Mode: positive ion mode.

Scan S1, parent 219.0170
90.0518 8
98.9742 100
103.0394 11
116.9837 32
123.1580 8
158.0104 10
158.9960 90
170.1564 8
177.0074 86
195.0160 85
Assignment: Likely metal adduct ion. Confidence 0.79. RT = 1.4 min

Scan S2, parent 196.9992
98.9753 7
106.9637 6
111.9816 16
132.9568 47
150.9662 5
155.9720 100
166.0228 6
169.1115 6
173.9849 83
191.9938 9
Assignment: Likely inorganic or metal-containing ion. Confidence 0.80. RT = 1.4 min

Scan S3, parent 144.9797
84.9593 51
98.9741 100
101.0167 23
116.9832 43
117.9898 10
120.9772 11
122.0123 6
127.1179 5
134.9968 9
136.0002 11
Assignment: Likely inorganic or metal-containing ion. Confidence 0.80. RT = 1.4 min

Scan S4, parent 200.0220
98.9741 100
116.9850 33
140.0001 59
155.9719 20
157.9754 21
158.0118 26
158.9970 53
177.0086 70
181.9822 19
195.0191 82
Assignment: Reads as calcium adduct ion (CaC6H10NO4+). Confidence 0.96. RT = 1.4 min

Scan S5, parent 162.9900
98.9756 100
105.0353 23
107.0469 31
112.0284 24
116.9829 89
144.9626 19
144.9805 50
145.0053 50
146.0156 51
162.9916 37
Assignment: Likely inorganic or metal-containing ion. Confidence 0.80. RT = 1.5 min

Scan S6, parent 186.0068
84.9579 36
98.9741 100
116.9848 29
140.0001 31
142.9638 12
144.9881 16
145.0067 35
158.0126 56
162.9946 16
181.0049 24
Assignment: Reads as calcium adduct ion (CaC6H7N2ONa+). Confidence 0.91. RT = 1.5 min

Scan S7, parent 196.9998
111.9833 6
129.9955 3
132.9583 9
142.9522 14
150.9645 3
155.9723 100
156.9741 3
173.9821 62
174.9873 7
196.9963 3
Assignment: Likely inorganic or metal-containing ion. Confidence 0.80. RT = 1.5 min

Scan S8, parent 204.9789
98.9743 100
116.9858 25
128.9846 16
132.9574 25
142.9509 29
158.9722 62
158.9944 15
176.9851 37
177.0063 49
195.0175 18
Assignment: Likely inorganic or metal-containing ion. A better scan would help confirm this. Confidence 0.68. RT = 1.5 min

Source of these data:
Sample origin: Mus musculus
Acquired on: Bruker impact HD (Q-TOF)
Sample: time: embryonic day 15.5
Study: Maternal and fetal metabolites during MIA (mosue) E15.5
